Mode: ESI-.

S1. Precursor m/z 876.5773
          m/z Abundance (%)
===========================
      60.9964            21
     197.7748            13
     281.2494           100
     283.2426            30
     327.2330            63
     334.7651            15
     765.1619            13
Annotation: Likely the lipid PC 40:7 (C48H82NO8P, [M+HCOO]-). A better scan would help confirm this. Estimated probability 0.75. Retention 9.5 min.
Assigned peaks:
  m/z 281.2494 C18H33O2-

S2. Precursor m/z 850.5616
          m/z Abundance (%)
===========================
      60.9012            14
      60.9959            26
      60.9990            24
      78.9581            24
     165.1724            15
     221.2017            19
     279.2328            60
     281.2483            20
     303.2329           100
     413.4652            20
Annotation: Likely formula C46H80NO8P ([M+HCOO]-, ion C47H81NO10P-). Estimated probability 0.88. Retention 9.1 min.
Assigned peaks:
  m/z 279.2328 C18H31O2-
  m/z 281.2483 C18H33O2-
  m/z 303.2329 C20H31O2-

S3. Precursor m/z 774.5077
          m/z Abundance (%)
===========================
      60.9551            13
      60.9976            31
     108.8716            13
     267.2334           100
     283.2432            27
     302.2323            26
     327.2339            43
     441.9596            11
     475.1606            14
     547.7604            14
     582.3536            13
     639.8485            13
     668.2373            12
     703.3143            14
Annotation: Tentative composition C42H74NNaO8P-. Retention 9.2 min.
Assigned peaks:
  m/z 267.2334 C17H31O2-
  m/z 283.2432 C21H31-
  m/z 327.2339 C22H31O2-
  m/z 582.3536 C29H54NNaO7P- (loss of C13H20O)

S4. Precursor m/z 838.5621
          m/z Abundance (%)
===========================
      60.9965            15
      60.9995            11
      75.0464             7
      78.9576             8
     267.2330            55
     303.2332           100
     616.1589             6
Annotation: Likely formula C45H80NO8P ([M+HCOO]-, ion C46H81NO10P-). Likely class: Glycerophospholipids. Estimated probability 0.99. Retention 9.3 min.
Assigned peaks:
  m/z 75.0464 C3H7O2-
  m/z 267.2330 C17H31O2-
  m/z 303.2332 C20H31O2-

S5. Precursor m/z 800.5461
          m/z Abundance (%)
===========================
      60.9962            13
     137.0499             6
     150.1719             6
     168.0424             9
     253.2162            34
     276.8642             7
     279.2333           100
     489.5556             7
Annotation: Likely the lipid PE 36:3 (C41H76NO8P, [M+CH3COO]-). Another ion of the same compound would help confirm this. Estimated probability 0.77. Retention 9.1 min.
Assigned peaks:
  m/z 279.2333 C18H31O2-

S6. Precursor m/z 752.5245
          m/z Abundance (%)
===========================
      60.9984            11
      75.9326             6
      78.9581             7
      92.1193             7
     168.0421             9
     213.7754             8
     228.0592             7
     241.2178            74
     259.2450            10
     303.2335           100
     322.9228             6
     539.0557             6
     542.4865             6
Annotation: Likely formula C42H76NO8P ([M-H]-, ion C42H75NO8P-). Estimated probability 0.97. Retention 9.2 min.
Chance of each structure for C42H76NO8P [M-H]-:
  CCCCCC=CCC=CCC=CCC=CCCCC(=O)OC(COC(=O)CCCCCCCCCCCCCC)COP(=O)(O)OCCN(C)C: 0.14
  CCC=CCC=CCC=CCC=CCCCCCCC(=O)OCC(COP(=O)(O)OCCN(C)C)OC(=O)CCCCCCCCCCCCCC: 0.14
  not listed: 0.72
Assigned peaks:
  m/z 241.2178 C15H29O2-
  m/z 259.2450 C19H31-
  m/z 303.2335 C20H31O2-

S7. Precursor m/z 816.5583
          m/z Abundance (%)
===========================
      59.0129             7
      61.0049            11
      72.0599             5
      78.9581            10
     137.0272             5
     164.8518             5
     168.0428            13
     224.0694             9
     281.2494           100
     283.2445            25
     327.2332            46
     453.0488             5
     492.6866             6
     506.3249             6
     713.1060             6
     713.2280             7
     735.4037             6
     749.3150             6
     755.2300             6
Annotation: Likely formula C47H80NO8P ([M-H]-, ion C47H79NO8P-). Estimated probability 0.95. Retention 9.4 min.
Chance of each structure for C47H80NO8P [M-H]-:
  CCC=CCC=CCC=CCC=CCC=CCC=CCCC(=O)OC(COC(=O)CCCCCCCC=CCCCCCCCC)COP(=O)(O)OCCN(C)C: 0.17
  CCC=CCC=CCC=CCC=CCC=CCC=CCCC(=O)OCC(COP(=O)(O)OCCN(C)C)OC(=O)CCCCCCCC=CCCCCCCCC: 0.13
  not listed: 0.70
Assigned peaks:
  m/z 168.0428 C4H11NO4P-
  m/z 224.0694 C7H15NO5P-
  m/z 281.2494 C18H33O2-
  m/z 283.2445 C21H31-
  m/z 506.3249 C25H49NO7P-

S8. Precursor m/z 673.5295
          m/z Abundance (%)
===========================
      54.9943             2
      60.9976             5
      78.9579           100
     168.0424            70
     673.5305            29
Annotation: Tentative composition C37H74N2O6P-. Retention 9.2 min.

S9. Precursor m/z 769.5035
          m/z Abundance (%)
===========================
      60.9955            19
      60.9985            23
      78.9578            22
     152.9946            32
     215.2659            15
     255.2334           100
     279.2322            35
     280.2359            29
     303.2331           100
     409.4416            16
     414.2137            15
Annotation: Likely formula C42H75O10P ([M-H]-, ion C42H74O10P-). Estimated probability 0.88. Retention 9.1 min.
Assigned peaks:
  m/z 255.2334 C16H31O2-
  m/z 303.2331 C20H31O2-
  m/z 409.4416 C28H57O-

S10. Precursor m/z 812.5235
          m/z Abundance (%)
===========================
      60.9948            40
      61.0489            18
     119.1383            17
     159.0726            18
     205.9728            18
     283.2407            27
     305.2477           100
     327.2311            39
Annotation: Tentative composition C47H75NO8P-. A better scan would help confirm this. Retention 9.1 min.

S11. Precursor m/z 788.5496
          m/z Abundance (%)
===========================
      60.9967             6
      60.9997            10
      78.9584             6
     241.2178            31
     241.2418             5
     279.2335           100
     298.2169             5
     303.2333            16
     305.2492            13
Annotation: Tentative composition C42H79NO10P-. Retention 9.4 min.
Assigned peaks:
  m/z 78.9584 O3P-
  m/z 241.2178 C15H29O2-
  m/z 279.2335 C18H31O2-
  m/z 298.2169 C13H33NO4P-
  m/z 303.2333 C20H31O2-
  m/z 305.2492 C20H33O2-

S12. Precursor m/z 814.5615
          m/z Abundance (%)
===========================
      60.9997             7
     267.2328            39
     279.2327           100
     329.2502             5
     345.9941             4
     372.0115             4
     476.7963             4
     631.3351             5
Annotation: Likely formula C43H80NO8P ([M+HCOO]-, ion C44H81NO10P-). Likely class: Glycerophospholipids. A better scan would help confirm this. Estimated probability 0.93. Retention 9.4 min.
Assigned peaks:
  m/z 267.2328 C17H31O2-
  m/z 279.2327 C18H31O2-
  m/z 329.2502 C22H33O2-

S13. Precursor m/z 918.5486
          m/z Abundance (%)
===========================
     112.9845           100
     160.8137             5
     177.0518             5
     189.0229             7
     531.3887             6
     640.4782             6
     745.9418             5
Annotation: Composition C48H82NNaO12P-; not identified further. Another ion of the same compound would help confirm this. Retention 9.4 min.

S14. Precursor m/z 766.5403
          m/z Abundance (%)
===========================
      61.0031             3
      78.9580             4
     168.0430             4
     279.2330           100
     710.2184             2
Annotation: Likely formula C43H78NO8P ([M-H]-, ion C43H77NO8P-). Estimated probability 0.99. Retention 9.1 min.
Chance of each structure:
  CCCCCC=CCC=CCCCCCCCC(=O)OCC(COP(=O)(O)OCCN(C)C)OC(=O)CCCCCCCC=CCC=CCCCCC as [M-H]-: 0.20
  CCCCCC=CCC=CCCCCCCCC(=O)OCC(OC(=O)CCCCCCCC=CCC=CCCCCC)OP(=O)(O)OCC[N+](C)(C)C as [M-H]-: 0.04
  not listed: 0.76
Assigned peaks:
  m/z 168.0430 C4H11NO4P-
  m/z 279.2330 C18H31O2-

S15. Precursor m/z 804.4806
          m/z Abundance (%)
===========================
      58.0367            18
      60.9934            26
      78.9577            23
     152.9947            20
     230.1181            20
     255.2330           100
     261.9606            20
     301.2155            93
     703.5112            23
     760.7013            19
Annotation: Likely the lipid PE 36:5 (C41H72NO8P, [M-H+HCOONa]-). Another ion of the same compound would help confirm this. Estimated probability 0.88. Retention 9.3 min.
Assigned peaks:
  m/z 60.9934 CHO3-
  m/z 152.9947 CH7NaO5P-
  m/z 255.2330 C16H31O2-
  m/z 301.2155 C18H30NaO2-

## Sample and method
Sample origin: Mus musculus
Instrument: Thermo Q Exactive HF-X Orbitrap
Extract: water/methanol/MTBE liquid-liquid partition
Strain: C57BL/6J
Method: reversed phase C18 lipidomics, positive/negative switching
Material: liver
Genotype: wild type
This injection: chromatography: Reversed phase; Acquity BEH C18 (100 x 2.1mm, 1.7um)
Study: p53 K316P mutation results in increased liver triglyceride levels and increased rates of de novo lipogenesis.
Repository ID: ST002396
